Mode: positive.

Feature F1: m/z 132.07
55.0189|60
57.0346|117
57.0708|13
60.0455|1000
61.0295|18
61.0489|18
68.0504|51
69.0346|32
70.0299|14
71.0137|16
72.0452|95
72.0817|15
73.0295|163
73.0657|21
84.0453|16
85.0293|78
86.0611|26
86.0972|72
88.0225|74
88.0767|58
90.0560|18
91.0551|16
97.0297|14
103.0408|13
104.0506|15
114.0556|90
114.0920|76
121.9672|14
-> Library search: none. No formula scored well. RT 4.9 min.

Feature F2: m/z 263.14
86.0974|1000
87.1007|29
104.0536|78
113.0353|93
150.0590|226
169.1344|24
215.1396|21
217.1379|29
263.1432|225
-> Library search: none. No formula scored well. Small ions: 113.0353 C4H5N2O2+, 86.0974 C5H12N+. RT 4.9 min.

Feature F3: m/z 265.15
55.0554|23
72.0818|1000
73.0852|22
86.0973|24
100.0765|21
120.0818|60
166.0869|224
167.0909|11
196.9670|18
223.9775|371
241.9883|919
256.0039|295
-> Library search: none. No formula scored well. Small ions: 120.0818 C8H10N+, 72.0818 C4H10N+. RT 4.7 min.

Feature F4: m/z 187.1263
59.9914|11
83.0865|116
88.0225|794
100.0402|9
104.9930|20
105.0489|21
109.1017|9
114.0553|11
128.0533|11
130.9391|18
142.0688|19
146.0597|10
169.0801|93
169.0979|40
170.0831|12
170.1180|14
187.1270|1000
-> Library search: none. No formula scored well. Small ions: 83.0865 C6H11+. RT 4.7 min.

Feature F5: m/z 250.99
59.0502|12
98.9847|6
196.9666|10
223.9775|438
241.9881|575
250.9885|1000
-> Likely inorganic or metal-containing ion. Confidence 0.80. RT 4.8 min.

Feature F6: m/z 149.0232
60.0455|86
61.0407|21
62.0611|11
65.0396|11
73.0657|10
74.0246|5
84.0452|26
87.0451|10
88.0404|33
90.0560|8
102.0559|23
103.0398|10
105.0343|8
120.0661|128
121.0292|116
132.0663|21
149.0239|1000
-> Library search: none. No formula scored well. Small ions: 102.0559 C4H8NO2+, 88.0404 C3H6NO2+, 87.0451 C4H7O2+, 84.0452 C4H6NO+, 65.0396 C5H5+. RT 4.5 min.

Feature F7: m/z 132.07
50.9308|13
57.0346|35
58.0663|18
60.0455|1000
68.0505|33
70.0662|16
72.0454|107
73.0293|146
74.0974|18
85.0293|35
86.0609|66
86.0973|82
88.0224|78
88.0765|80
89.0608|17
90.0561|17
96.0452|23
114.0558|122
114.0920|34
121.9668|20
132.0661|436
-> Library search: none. No formula scored well. RT 4.8 min.

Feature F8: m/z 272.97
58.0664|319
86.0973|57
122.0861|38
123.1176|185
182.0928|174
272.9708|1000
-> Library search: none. No formula scored well. RT 4.7 min.

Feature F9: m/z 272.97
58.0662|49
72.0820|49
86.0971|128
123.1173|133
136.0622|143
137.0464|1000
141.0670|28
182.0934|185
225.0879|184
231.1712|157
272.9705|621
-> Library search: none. No formula scored well. RT 5.0 min.

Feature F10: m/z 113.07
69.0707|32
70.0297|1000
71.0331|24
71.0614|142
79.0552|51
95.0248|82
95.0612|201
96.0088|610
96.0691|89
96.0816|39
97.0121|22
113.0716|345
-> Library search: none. No formula scored well. Small ions: 95.0612 C5H7N2+, 71.0614 C3H7N2+, 70.0297 C3H4NO+. RT 5.0 min.

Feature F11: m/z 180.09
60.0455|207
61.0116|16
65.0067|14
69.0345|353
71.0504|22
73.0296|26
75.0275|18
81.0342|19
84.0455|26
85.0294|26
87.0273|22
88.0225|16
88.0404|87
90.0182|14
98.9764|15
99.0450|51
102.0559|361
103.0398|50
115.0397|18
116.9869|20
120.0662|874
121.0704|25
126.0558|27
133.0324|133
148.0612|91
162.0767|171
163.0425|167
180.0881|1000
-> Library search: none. No formula scored well. RT 4.4 min.

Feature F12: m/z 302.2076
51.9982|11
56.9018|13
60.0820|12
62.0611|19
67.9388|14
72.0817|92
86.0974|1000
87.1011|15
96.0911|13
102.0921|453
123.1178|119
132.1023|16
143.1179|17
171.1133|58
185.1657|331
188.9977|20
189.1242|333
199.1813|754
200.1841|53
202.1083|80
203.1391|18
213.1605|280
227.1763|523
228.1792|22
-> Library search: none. No formula scored well. Small ions: 123.1178 C9H15+, 102.0921 C5H12NO+, 86.0974 C5H12N+, 72.0817 C4H10N+. RT 4.5 min.

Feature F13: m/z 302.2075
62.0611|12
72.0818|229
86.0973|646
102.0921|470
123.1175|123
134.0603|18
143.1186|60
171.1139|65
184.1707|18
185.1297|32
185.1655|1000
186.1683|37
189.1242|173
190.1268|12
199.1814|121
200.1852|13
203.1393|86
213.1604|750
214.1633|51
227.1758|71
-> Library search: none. No formula scored well. Small ions: 143.1186 C7H15N2O+, 123.1175 C9H15+, 102.0921 C5H12NO+, 86.0973 C5H12N+, 72.0818 C4H10N+. RT 5.0 min.

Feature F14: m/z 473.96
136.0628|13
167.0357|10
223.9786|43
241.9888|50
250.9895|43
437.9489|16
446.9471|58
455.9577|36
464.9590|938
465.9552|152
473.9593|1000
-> Likely inorganic or metal-containing ion. Confidence 0.80. RT 4.5 min.

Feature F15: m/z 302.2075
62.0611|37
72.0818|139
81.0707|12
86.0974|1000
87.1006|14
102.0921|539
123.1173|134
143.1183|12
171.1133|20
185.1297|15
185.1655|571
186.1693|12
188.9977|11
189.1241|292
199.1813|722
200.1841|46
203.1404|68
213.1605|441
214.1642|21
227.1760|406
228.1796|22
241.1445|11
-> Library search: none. No formula scored well. Small ions: 123.1173 C9H15+, 102.0921 C5H12NO+, 86.0974 C5H12N+, 72.0818 C4H10N+. RT 4.6 min.

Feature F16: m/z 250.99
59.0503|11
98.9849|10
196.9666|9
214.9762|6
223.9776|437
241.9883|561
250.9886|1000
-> Likely inorganic or metal-containing ion. Confidence 0.80. RT 4.9 min.

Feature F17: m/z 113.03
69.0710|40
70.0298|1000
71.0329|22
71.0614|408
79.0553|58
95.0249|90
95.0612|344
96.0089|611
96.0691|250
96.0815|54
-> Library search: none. No formula scored well. RT 5.0 min.

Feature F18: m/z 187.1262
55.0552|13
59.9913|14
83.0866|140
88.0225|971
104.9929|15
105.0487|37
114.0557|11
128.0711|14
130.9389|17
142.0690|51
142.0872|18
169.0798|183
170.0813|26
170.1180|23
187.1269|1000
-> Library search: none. No formula scored well. Small ions: 83.0866 C6H11+. RT 5.0 min.

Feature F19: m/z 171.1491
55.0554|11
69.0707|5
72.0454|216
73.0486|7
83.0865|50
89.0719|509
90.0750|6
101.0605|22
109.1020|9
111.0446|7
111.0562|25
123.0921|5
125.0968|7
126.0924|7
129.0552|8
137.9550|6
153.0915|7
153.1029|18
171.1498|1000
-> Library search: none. No formula scored well. Small ions: 89.0719 C3H9N2O+, 83.0865 C6H11+, 72.0454 C3H6NO+. RT 4.6 min.

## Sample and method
Source: Avena barbata
Mass spectrometer: Q Exactive
Preparation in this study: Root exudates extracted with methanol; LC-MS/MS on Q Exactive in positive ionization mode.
Method: positive mode, MS/MS, Q Exactive
Setting: hydroponic culture
Material: root exudate
Time: 9 weeks
Extract: methanol
Title: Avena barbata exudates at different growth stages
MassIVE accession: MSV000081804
